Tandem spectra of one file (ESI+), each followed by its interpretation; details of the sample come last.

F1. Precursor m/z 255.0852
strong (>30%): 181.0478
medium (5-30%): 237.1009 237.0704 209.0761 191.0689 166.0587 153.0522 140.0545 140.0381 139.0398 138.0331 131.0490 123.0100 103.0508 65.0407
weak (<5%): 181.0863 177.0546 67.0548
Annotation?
Tentative composition C12H15O6+. RT = 9.7 min

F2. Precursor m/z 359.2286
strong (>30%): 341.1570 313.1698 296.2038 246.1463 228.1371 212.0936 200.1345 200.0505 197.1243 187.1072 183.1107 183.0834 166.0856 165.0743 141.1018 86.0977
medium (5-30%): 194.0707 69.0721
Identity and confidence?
Tentative composition C16H31N4O5+. Confidence 0.57. RT = 9.7 min.
Peaks: 86.0977: C5H12N+; 141.1018: C7H13N2O+; 187.1072: C8H15N2O3+ loss of C8H16N2O2; 194.0707: C12H8N3+ loss of C4H23NO5; 197.1243: C5H17N4O4+ loss of C11H14O; 212.0936: C10H14NO4+ loss of C6H17N3O; 246.1463: C10H20N3O4+ loss of C6H11NO
Chance of each structure for C16H30N4O5 [M+H]+: Leu-Asn-Ile, CCC(C)C(NC(=O)C(CC(N)=O)NC(=O)C(N)CC(C)C)C(=O)O (13%); Ile-Asn-Leu, CCC(C)C(N)C(=O)NC(CC(N)=O)C(=O)NC(CC(C)C)C(=O)O (11%); Ile-Asn-Ile, CCC(C)C(N)C(=O)NC(CC(N)=O)C(=O)NC(C(=O)O)C(C)CC (9%); Leu-Asn-Leu, CC(C)CC(N)C(=O)NC(CC(N)=O)C(=O)NC(CC(C)C)C(=O)O (6%); none of these (61%)

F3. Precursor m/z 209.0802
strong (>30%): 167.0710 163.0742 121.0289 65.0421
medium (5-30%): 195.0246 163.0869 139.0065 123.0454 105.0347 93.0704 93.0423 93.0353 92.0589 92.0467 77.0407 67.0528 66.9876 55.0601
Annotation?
Likely formula C11H12O4 ([M+H]+, ion C11H13O4+). RT = 9.7 min

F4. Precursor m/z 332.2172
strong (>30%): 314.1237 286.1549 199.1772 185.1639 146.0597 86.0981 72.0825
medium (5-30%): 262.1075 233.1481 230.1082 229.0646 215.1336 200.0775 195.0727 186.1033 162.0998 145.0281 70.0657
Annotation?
Tentative composition C15H30N3O5+. The call may need more than this one scan. RT = 9.7 min

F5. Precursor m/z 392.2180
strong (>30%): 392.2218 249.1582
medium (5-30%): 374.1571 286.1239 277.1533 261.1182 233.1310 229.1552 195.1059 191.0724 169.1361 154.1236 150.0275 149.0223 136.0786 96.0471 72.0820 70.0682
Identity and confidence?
Likely formula C20H29N3O5 ([M+H]+, ion C20H30N3O5+). Confidence 0.80. RT = 9.7 min.
Peaks: 72.0820: C4H10N+; 154.1236: C9H16NO+; 195.1059: C14H13N+•; 229.1552: C11H21N2O3+ loss of C9H9NO2; 392.2218: C20H30N3O5+ (precursor)

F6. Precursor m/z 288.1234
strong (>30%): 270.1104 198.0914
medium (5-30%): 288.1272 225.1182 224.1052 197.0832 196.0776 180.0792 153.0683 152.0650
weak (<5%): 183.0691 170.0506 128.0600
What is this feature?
Likely formula C16H17NO4 ([M+H]+, ion C16H18NO4+). RT = 9.8 min

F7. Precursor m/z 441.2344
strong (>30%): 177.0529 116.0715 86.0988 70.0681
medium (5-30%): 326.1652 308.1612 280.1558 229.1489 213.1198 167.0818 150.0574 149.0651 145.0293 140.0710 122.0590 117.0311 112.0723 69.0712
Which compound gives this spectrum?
Likely formula C20H32N4O7 ([M+H]+, ion C20H33N4O7+). Confidence 0.84. RT = 9.8 min.
Peaks: 69.0712: C5H9+; 116.0715: C5H10NO2+; 140.0710: C7H10NO2+; 145.0293: C9H5O2+; 167.0818: C8H11N2O2+; 177.0529: C8H7N3O2+•; 213.1198: C5H17N4O5+; 280.1558: C15H22NO4+ loss of C5H11N3O3; 308.1612: C15H22N3O4+ loss of C5H11NO3
Chance of each structure for C20H32N4O7 [M+H]+: CCC(C)C(NC(=O)C(NC(=O)C1CCC(=O)N1)C(C)O)C(=O)N1CCCC1C(=O)O (in silico) (5%); CC(C)CC(NC(=O)C(NC(=O)C1CCC(=O)N1)C(C)O)C(=O)N1CCCC1C(=O)O (in silico) (5%); none of these (90%)

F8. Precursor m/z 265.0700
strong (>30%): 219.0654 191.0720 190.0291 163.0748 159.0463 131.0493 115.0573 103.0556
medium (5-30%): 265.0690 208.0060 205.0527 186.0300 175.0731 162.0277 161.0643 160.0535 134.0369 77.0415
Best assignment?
The ion is C13H13O6+. A better scan would help confirm this. Confidence 0.95. RT = 9.8 min.
Peaks: 103.0556: C8H7+ loss of C5H6O6; 131.0493: C9H7O+ loss of C4H6O5; 134.0369: C8H6O2+•; 163.0748: C10H11O2+ loss of C3H2O4; 191.0720: C11H11O3+ loss of C2H2O3; 219.0654: C12H11O4+ loss of CH2O2; 265.0690: C13H13O6+ (precursor)
Chance of each structure for C13H12O6 [M+H]+: COc1cc(O)c2c(=O)oc(C(C)C(=O)O)cc2c1 (8%); COc1cc(O)c2c(c1)C1OC(=O)CC1(C)OC2=O (5%); none of these (87%)

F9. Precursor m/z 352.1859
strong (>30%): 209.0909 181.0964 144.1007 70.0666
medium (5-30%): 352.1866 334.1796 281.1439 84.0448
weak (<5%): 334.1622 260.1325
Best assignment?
Tentative composition C15H27N3NaO5+. Another ion of the same compound would help confirm this. RT = 9.8 min

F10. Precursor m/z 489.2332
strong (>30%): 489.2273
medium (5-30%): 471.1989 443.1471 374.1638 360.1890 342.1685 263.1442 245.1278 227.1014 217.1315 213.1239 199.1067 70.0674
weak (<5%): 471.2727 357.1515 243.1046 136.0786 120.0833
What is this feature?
No confident formula. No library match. RT = 9.8 min

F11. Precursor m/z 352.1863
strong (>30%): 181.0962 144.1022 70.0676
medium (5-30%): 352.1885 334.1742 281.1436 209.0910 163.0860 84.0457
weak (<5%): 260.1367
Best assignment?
Likely formula C17H25N3O5 ([M+H]+, ion C17H26N3O5+). Confidence 0.88. RT = 9.8 min.
Peaks: 84.0457: C4H6NO+; 144.1022: C7H14NO2+; 163.0860: C9H11N2O+ loss of C8H15NO4; 352.1885: C17H26N3O5+ (precursor)
Chance of each structure for C17H25N3O5 [M+H]+: CCOC(=O)C1CCCN1C(=O)C1CCCN1C(=O)C1CCC(=O)N1 (in silico) (19%); none of these (81%)

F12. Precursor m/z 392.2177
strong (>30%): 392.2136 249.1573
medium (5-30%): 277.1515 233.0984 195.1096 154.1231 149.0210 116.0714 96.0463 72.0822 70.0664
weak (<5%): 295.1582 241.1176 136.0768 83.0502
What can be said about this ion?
Low-mass fragments fit 116.0714 C5H10NO2+, 70.0664 C4H8N+. No confident formula. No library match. RT = 9.8 min

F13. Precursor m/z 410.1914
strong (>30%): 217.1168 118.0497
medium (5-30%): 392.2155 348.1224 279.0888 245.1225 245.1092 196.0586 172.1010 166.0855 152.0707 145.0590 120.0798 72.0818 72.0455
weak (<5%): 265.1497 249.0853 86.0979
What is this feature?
Likely formula C19H27N3O7 ([M+H]+, ion C19H28N3O7+). RT = 9.8 min

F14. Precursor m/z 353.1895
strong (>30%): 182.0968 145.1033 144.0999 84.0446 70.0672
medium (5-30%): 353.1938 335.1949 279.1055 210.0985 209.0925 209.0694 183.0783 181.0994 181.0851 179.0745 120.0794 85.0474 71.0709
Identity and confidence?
Tentative composition C17H26N3O5+. What was isolated is the M+1 isotope of that ion. RT = 9.8 min

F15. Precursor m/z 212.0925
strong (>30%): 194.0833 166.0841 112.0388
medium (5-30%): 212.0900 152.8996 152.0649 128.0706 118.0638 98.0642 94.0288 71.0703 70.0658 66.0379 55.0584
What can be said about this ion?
Neutral losses: H2O to 194.0833. Low-mass fragments fit 70.0658 C4H8N+. Possible markers: 70.0658 (proline immonium). No confident formula. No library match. RT = 9.9 min

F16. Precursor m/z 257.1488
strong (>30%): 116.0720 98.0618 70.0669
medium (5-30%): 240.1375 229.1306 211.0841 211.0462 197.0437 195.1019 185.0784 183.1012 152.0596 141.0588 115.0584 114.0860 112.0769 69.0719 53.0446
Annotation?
Tentative composition C12H21N2O4+. Much of the strong signal is not assigned to this ion. RT = 9.9 min

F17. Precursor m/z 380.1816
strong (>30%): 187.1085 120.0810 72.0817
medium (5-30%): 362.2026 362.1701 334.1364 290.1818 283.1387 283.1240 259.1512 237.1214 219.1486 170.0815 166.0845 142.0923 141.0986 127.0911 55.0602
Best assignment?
Low-mass fragments fit 120.0810 C8H10N+, 72.0817 C4H10N+. Possible markers: 120.0810 (phenylalanine immonium). No confident formula. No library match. RT = 9.9 min

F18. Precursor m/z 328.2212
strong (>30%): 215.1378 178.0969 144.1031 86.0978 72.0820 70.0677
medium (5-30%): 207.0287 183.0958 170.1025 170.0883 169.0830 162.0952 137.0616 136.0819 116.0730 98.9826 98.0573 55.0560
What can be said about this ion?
Tentative composition C16H30N3O4+. Likely class: Carboxylic acids and derivatives. Confidence 0.78. RT = 9.9 min.
Peaks: 72.0820: C4H10N+; 86.0978: C5H12N+; 144.1031: C7H14NO2+ loss of C9H16N2O2; 178.0969: C9H12N3O+ loss of C7H18O3
Chance of each structure for C16H29N3O4 [M+H]+: Leu-Val-Pro, CC(C)CC(N)C(=O)NC(C(=O)N1CCCC1C(=O)O)C(C)C (13%); Ile-Val-Pro, CCC(C)C(N)C(=O)NC(C(=O)N1CCCC1C(=O)O)C(C)C (9%); Val-Ile-Pro, CCC(C)C(NC(=O)C(N)C(C)C)C(=O)N1CCCC1C(=O)O (8%); none of these (70%)

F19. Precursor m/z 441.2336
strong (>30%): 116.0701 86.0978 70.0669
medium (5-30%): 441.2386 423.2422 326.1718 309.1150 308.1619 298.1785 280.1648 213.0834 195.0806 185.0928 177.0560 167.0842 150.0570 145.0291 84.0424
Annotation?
Likely formula C20H32N4O7 ([M+H]+, ion C20H33N4O7+). Confidence 0.86. RT = 9.9 min.
Peaks: 86.0978: C5H12N+; 116.0701: C5H10NO2+; 145.0291: C9H5O2+; 177.0560: C10H9O3+; 185.0928: C8H13N2O3+; 195.0806: C14H11O+; 213.0834: C4H13N4O6+; 280.1648: C14H22N3O3+ loss of C6H11NO4; 308.1619: C15H22N3O4+ loss of C5H11NO3; 326.1718: C15H24N3O5+ loss of C5H9NO2; 441.2386: C20H33N4O7+ (precursor)
Chance of each structure for C20H32N4O7 [M+H]+: CCC(C)C(NC(=O)C(NC(=O)C1CCC(=O)N1)C(C)O)C(=O)N1CCCC1C(=O)O (in silico) (5%); CC(C)CC(NC(=O)C(NC(=O)C1CCC(=O)N1)C(C)O)C(=O)N1CCCC1C(=O)O (in silico) (5%); none of these (90%)

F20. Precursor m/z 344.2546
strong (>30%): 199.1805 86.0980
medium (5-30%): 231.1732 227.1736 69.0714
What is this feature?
The ion is C17H34N3O4+. A better scan would help confirm this. Much of the strong signal is not assigned to this ion. RT = 9.9 min

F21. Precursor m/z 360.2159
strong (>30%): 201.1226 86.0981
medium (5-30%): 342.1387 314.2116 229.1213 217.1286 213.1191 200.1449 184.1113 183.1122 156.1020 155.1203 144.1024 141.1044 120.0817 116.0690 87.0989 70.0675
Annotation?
Tentative composition C21H30NO4+. Much of the strong signal is not assigned to this ion. RT = 9.9 min

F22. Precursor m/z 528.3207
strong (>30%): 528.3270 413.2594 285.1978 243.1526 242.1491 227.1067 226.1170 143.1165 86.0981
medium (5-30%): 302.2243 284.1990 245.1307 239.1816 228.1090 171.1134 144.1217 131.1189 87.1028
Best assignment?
Likely formula C24H42N6O7 ([M+H]+, ion C24H43N6O7+). What was isolated is the M+1 isotope of that ion. Confidence 0.86. RT = 9.9 min

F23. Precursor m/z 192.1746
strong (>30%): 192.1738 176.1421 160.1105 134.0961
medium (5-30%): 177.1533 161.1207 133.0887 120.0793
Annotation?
Tentative composition C13H22N+. The call may need more than this one scan. RT = 10.0 min

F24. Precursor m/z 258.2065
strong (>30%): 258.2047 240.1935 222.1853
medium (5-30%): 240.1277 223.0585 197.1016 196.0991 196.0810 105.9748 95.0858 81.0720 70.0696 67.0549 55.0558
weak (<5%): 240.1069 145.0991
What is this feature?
Neutral losses: 2 H2O to 222.1853. Low-mass fragments fit 95.0858 C7H11+, 67.0549 C5H7+. No confident formula. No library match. RT = 10.0 min

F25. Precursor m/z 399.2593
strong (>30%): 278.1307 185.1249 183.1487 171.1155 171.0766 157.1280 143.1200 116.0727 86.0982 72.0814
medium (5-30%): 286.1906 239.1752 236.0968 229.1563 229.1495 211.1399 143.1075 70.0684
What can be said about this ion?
Tentative composition C19H35N4O5+. RT = 10.0 min

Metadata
Source given for the study: vinegar
Acquired on: Agilent 5977B,  TripleTOF5600
Run details: material: commercial vinegar
Project: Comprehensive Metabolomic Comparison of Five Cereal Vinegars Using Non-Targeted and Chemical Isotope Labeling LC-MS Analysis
